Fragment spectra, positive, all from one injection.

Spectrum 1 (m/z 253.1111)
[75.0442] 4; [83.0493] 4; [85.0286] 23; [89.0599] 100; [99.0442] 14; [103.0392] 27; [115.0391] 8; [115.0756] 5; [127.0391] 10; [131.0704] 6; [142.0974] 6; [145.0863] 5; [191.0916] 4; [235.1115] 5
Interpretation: Small ions: 142.0974 C6H12N3O+, 131.0704 C6H11O3+, 115.0756 C6H11O2+, 103.0392 C4H7O3+, 89.0599 C4H9O2+. RT = 0.9 min

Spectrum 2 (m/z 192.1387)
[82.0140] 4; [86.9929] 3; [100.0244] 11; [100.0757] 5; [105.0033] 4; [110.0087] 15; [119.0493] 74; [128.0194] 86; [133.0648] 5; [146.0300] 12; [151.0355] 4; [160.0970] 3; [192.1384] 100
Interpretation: The ion is C12H18NO+. RT = 0.7 min

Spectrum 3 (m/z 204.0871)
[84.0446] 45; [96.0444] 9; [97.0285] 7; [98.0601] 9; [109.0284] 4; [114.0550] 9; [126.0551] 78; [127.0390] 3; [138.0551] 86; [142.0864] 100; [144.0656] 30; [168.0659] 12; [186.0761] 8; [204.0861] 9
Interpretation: Likely N-acetylglucosamine, CC(=O)NC1C(O)OC(CO)C(O)C1O or a close isomer (C8H15NO6, [M+H-H2O]+). RT = 0.9 min.
Assigned peaks: 204.0861 C8H14NO5+ precursor; 186.0761 C8H12NO4+ loss of H2O; 168.0659 C8H10NO3+ loss of 2 H2O; 144.0656 C6H10NO3+ loss of C2H4O2; 142.0864 C7H12NO2+ loss of CH2O3; 138.0551 C7H8NO2+ loss of CH6O3; 126.0551 C6H8NO2+ loss of C2H6O3; 114.0550 C5H8NO2+ loss of C3H6O3; 109.0284 C6H5O2+ loss of C2H9NO3; 98.0601 C5H8NO+; 97.0285 C5H5O2+; 96.0444 C5H6NO+; 84.0446 C4H6NO+
Chance of each structure for C8H15NO6 [M+H-H2O]+: N-acetylglucosamine, CC(=O)NC1C(O)OC(CO)C(O)C1O: 44%; N-Acetyl-D-Mannosamine, CC(=O)NC(C=O)C(O)C(O)C(O)CO: 5%; not listed: 51%

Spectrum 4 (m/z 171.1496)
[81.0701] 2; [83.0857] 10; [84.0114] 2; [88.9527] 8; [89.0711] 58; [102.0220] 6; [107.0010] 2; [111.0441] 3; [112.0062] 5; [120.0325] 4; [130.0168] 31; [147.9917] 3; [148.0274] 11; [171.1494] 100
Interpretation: Likely formula C9H18N2O ([M+H]+, ion C9H19N2O+). A better scan would help confirm this. RT = 0.7 min.
Assigned peaks: 171.1494 C9H19N2O+ precursor; 89.0711 C3H9N2O+ loss of C6H10; 83.0857 C6H11+ loss of C3H8N2O

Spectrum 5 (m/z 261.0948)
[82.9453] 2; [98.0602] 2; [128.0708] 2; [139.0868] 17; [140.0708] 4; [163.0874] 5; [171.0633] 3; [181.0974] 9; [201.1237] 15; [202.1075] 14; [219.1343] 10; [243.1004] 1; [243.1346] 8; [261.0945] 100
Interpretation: Tentative composition C9H18NaO7+. RT = 0.9 min

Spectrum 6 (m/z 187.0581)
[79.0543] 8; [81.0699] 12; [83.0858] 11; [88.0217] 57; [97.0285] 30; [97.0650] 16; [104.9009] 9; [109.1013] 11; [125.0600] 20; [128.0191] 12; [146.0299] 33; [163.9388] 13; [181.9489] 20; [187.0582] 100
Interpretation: Tentative composition C6H12NaO5+. A better scan would help confirm this. RT = 0.7 min

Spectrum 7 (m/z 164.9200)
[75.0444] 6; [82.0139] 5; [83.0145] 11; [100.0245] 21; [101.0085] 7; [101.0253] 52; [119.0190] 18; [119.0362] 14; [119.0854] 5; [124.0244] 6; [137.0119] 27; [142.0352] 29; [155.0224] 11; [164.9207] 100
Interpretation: No annotation. RT = 0.7 min

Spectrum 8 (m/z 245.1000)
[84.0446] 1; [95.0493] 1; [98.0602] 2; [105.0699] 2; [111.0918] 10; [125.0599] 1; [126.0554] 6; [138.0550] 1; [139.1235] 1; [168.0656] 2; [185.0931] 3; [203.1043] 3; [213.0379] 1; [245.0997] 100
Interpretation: Tentative composition C9H18NaO6+. A better scan would help confirm this. RT = 0.9 min

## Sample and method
Source given for the study: environmental samples
Acquired on: Q Exactive
Extract: solid-phase extraction (PPL)
Setting: coral reef, Moorea
Material: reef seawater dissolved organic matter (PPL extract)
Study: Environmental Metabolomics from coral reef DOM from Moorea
